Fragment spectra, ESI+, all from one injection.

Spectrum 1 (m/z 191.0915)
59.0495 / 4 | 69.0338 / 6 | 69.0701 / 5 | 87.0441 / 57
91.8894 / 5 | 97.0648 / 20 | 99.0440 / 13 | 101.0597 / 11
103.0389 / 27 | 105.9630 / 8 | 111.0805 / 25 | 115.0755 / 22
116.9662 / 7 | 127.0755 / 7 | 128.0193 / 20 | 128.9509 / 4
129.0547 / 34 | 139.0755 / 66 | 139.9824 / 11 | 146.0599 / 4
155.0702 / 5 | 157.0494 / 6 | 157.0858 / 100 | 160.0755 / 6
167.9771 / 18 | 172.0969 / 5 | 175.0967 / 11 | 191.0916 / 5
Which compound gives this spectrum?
Best ion formula, uncertain: C8H15O5+. Observed at 0.5 min.

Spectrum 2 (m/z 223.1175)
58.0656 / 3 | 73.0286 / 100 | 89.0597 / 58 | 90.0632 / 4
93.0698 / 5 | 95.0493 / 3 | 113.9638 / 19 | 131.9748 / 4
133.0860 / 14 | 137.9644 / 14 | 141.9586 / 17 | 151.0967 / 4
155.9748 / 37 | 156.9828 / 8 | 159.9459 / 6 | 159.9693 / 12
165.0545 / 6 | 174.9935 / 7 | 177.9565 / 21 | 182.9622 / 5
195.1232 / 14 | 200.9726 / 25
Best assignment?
[M+H]+ of C9H18O6, probably 2-[2-[2-(2-hydroxyethoxy)ethoxy]ethoxy]ethyl formate, O=COCCOCCOCCOCCO. Likely class: Carboxylic acids and derivatives. Observed at 1.2 min.
Assigned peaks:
- 73.0286: C3H5O2+
- 89.0597: C4H9O2+
- 93.0698: C7H9+
- 133.0860: C6H13O3+
- 195.1232: C8H19O5+
Chance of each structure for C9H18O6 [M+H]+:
- 2-[2-[2-(2-hydroxyethoxy)ethoxy]ethoxy]ethyl formate, O=COCCOCCOCCOCCO: 0.77
- none of these: 0.23

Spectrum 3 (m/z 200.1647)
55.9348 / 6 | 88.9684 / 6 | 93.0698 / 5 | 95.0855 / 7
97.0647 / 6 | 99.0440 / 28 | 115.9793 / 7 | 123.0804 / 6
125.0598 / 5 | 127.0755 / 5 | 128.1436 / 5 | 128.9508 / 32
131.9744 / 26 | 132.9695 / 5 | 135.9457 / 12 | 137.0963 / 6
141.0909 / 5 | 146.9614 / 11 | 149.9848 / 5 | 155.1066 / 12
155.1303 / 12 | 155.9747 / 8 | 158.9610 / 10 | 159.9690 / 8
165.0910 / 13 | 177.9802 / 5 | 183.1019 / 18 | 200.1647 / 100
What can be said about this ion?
Best ion formula, uncertain: C11H22NO2+. This scan alone may not settle the call. Observed at 1.9 min.

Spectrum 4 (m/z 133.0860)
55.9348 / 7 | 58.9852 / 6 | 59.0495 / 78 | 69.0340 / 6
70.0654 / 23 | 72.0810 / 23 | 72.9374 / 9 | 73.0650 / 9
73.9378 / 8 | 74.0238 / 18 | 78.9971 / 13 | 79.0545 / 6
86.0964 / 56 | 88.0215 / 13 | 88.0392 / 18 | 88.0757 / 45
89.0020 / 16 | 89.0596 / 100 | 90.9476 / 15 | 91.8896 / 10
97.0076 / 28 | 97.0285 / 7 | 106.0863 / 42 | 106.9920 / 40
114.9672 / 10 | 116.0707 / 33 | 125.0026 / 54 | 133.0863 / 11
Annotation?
Fragments with one fitting formula: 89.0596 C4H9O2+, 88.0757 C4H10NO+, 88.0392 C3H6NO2+, 74.0238 C2H4NO2+, 73.0650 C4H9O+, 72.0810 C4H10N+, 70.0654 C4H8N+, 59.0495 C3H7O+. Commonly read as 89.0596 (polyethylene glycol unit), 70.0654 (proline immonium), though other structures fit. Observed at 0.6 min.

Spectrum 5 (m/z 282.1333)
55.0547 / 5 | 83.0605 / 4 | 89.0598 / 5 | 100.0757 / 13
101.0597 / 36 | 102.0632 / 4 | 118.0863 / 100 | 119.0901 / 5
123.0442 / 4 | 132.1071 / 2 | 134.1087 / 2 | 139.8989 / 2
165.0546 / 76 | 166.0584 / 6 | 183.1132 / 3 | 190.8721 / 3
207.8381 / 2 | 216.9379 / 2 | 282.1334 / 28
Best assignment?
Best ion formula, uncertain: C14H20NO5+. Observed at 1.2 min.
Assigned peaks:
- 55.0547: C4H7+
- 89.0598: C4H9O2+
- 100.0757: C5H10NO+
- 101.0597: C5H9O2+
- 118.0863: C5H12NO2+
- 123.0442: C7H7O2+
- 165.0546: C9H9O3+
- 282.1334: precursor

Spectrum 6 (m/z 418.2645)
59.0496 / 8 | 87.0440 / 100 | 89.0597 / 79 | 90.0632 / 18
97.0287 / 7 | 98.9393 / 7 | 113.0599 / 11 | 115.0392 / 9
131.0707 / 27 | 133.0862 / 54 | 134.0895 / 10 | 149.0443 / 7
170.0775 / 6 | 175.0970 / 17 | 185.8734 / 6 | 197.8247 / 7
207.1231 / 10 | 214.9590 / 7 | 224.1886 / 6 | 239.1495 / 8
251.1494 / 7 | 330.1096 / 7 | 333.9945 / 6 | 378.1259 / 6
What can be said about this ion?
Best ion formula, uncertain: C17H40NO10+. Observed at 2.5 min.
Assigned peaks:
- 59.0496: C3H7O+
- 87.0440: C4H7O2+
- 89.0597: C4H9O2+
- 97.0287: C5H5O2+
- 113.0599: C6H9O2+
- 115.0392: C5H7O3+
- 131.0707: C6H11O3+
- 133.0862: C6H13O3+
- 149.0443: C5H9O5+
- 175.0970: C8H15O4+
- 207.1231: C9H19O5+
- 239.1495: C10H23O6+

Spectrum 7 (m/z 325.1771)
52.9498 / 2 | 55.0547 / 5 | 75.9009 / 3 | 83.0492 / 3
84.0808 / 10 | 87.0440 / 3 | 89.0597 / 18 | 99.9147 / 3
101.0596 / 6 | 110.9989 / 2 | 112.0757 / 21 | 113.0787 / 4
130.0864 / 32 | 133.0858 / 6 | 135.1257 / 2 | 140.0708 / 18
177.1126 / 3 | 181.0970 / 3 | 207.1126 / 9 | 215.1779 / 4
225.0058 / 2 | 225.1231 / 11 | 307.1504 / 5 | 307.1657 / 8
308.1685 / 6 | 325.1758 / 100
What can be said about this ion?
Best ion formula, uncertain: C16H25N2O5+. Observed at 2.4 min.
Assigned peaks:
- 55.0547: C4H7+
- 83.0492: C5H7O+
- 84.0808: C5H10N+
- 87.0440: C4H7O2+
- 89.0597: C4H9O2+
- 101.0596: C5H9O2+
- 112.0757: C6H10NO+
- 130.0864: C6H12NO2+
- 133.0858: C6H13O3+
- 140.0708: C7H10NO2+
- 177.1126: C8H17O4+
- 181.0970: C9H13N2O2+
- 207.1126: C11H15N2O2+
- 225.1231: C11H17N2O3+
- 307.1657: C16H23N2O4+
- 325.1758: precursor

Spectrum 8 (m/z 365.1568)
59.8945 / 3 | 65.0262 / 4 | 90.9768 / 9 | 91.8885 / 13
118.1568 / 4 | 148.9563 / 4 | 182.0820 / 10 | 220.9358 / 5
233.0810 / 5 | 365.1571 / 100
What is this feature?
Best ion formula, uncertain: C14H30KO8+. Another ion of the same compound would help confirm this. Observed at 2.3 min.

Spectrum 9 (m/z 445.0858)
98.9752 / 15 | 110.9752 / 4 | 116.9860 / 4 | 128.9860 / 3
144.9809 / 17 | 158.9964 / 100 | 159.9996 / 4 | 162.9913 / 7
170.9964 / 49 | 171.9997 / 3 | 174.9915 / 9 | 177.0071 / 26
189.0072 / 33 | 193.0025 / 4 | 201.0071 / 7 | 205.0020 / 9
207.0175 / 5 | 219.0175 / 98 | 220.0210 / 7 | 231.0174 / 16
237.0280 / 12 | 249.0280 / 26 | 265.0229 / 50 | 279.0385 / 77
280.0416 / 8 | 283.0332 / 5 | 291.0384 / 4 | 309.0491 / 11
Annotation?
Precursor loses C6H12O6 to 265.0229. Candidate ion formulas, none certain: C19H22N2NaO5S2+ 0.13. Observed at 0.3 min.

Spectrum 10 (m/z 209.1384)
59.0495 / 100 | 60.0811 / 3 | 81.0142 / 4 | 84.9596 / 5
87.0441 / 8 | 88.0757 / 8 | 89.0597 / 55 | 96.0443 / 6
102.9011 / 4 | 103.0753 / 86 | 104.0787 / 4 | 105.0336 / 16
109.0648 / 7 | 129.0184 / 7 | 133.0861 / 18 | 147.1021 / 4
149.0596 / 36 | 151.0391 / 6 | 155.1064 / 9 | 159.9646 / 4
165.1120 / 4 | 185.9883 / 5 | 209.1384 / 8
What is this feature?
[M+H]+ of C9H20O5, probably COCCOCCOCCOCCO. Likely class: Organooxygen compounds. Observed at 1.4 min.
Assigned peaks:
- 59.0495: C3H7O+
- 87.0441: C4H7O2+
- 89.0597: C4H9O2+
- 103.0753: C5H11O2+
- 109.0648: C7H9O+
- 133.0861: C6H13O3+
- 147.1021: C7H15O3+
- 155.1064: C9H15O2+
- 165.1120: C7H17O4+
- 209.1384: precursor
Chance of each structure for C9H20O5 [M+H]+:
- COCCOCCOCCOCCO: 0.80
- none of these: 0.20

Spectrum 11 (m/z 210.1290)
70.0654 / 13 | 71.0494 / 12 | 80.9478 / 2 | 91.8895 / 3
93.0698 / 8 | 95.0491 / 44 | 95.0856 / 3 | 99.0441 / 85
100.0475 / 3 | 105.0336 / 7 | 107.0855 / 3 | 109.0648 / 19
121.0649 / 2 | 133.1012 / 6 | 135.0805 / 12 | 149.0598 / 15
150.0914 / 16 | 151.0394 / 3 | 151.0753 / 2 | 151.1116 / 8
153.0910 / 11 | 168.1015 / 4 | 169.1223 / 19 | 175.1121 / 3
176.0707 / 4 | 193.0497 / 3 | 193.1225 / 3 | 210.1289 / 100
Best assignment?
Best ion formula, uncertain: C12H17FNO+. This scan alone may not settle the call. Observed at 2.1 min.

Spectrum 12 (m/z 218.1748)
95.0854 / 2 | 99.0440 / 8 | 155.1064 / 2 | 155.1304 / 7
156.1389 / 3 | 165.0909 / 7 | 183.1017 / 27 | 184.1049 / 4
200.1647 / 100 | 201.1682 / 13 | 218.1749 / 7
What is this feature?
Ion C11H24NO3+, likely [M+H]+ of C11H23NO3; structure open. Observed at 1.9 min.
Assigned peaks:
- 99.0440: C5H7O2+
- 200.1647: C11H22NO2+
- 218.1749: precursor

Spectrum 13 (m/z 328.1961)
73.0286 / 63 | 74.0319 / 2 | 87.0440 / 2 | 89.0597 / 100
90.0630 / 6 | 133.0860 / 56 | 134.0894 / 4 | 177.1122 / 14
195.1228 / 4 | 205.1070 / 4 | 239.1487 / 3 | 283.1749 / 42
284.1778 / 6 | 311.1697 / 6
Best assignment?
[M+NH4]+ of C13H26O8, probably O=COCCOCCOCCOCCOCCOCCO. Likely class: Carboxylic acids and derivatives. Observed at 2.4 min.
Assigned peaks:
- 73.0286: C3H5O2+
- 89.0597: C4H9O2+
- 133.0860: C6H13O3+
- 177.1122: C8H17O4+
- 283.1749: C12H27O7+
- 311.1697: C13H27O8+
Chance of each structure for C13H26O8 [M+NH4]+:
- O=COCCOCCOCCOCCOCCOCCO: 0.75
- none of these: 0.25

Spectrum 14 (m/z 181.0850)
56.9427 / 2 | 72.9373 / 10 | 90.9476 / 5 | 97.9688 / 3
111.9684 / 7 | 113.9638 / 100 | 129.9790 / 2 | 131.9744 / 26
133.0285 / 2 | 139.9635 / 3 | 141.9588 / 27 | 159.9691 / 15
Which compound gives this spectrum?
Reads as inorganic or metal-containing ion. Observed at 1.5 min.

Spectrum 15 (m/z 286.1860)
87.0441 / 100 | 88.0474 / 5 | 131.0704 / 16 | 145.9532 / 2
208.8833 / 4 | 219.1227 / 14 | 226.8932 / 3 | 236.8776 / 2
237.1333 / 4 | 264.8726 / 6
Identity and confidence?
Best ion formula, uncertain: C11H28NO7+. Observed at 1.3 min.
Assigned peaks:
- 87.0441: C4H7O2+
- 131.0704: C6H11O3+
- 219.1227: C10H19O5+
Chance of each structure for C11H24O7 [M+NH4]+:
- COC(O)COCCOCCOCCOCCO: 0.15
- none of these: 0.85

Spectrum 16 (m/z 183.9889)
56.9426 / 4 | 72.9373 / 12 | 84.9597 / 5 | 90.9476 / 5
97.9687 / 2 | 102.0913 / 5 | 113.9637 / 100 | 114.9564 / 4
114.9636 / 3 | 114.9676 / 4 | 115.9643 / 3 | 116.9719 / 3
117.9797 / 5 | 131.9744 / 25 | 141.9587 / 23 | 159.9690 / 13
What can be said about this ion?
Reads as inorganic or metal-containing ion. Observed at 0.6 min.

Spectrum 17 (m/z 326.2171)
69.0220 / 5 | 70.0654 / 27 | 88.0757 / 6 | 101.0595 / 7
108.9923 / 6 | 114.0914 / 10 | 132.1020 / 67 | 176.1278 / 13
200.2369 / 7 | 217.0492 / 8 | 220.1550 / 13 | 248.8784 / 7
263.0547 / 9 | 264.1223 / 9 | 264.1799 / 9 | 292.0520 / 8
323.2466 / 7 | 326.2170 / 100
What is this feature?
Ion C14H32NO7+, likely [M+H]+ of C14H31NO7; structure open. Observed at 0.6 min.
Assigned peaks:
- 70.0654: C4H8N+
- 88.0757: C4H10NO+
- 101.0595: C5H9O2+
- 114.0914: C6H12NO+
- 132.1020: C6H14NO2+
- 176.1278: C8H18NO3+
- 220.1550: C10H22NO4+
- 264.1799: C12H26NO5+
- 326.2170: precursor
Chance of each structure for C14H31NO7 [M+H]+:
- OCCOCCNCCOCCOCCOCCOCCO: 0.21
- 2-[bis[2-[2-(2-hydroxyethoxy)ethoxy]ethyl]amino]ethanol, OCCOCCOCCN(CCO)CCOCCOCCO: 0.13
- OCCOCCOCCN(CCOCCO)CCOCCO: 0.10
- OCCOCCOCCNCCOCCOCCOCCO: 0.09
- none of these: 0.47

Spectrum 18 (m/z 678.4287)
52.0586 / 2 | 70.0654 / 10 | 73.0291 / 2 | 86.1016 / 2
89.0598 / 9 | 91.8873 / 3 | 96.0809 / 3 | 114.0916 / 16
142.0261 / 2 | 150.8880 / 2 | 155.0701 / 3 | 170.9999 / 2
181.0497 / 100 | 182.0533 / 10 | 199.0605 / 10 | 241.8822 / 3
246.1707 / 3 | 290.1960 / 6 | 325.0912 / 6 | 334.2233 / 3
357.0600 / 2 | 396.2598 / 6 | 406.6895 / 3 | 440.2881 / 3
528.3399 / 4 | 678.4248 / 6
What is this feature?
Fragments with one fitting formula: 114.0916 C6H12NO+, 89.0598 C4H9O2+, 70.0654 C4H8N+. Candidate ion formulas, none certain: C34H61N3NaO9+ 0.10. Observed at 2.5 min.

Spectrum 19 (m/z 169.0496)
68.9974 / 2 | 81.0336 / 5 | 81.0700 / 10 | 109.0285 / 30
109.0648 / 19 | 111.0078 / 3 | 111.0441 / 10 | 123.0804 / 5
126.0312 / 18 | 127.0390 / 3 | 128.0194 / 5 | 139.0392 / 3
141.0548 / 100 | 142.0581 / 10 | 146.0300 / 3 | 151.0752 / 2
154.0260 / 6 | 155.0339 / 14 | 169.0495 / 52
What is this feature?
Ion C8H9O4+, likely [M+H]+ of C8H8O4; structure open. Observed at 1.9 min.
Assigned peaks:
- 81.0336: C5H5O+
- 81.0700: C6H9+
- 109.0285: C6H5O2+
- 111.0441: C6H7O2+
- 126.0312: C6H6O3+•
- 141.0548: C7H9O3+
- 155.0339: C7H7O4+
- 169.0495: precursor
Chance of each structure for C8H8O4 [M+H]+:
- 2,6-Dimethoxyquinone, COC1=CC(=O)C=C(OC)C1=O: 0.30
- 2,5-Dimethoxy-1,4-benzoquinone, COC1=CC(=O)C(OC)=CC1=O: 0.17
- 4,5-dimethoxycyclohexa-3,5-diene-1,2-dione, COC1=CC(=O)C(=O)C=C1OC: 0.09
- 3,5-dimethoxycyclohexa-3,5-diene-1,2-dione, COC1=CC(=O)C(=O)C(OC)=C1: 0.05
- none of these: 0.39

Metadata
Species: Homo sapiens
Instrument: Q Exactive
Study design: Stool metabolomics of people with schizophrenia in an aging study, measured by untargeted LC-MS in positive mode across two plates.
Clinical group: schizophrenia
Method: positive mode, Q Exactive
Material: stool
Data set: Schizophrenia and aging study
Keywords: Metabolomics, Stool, LC/MS
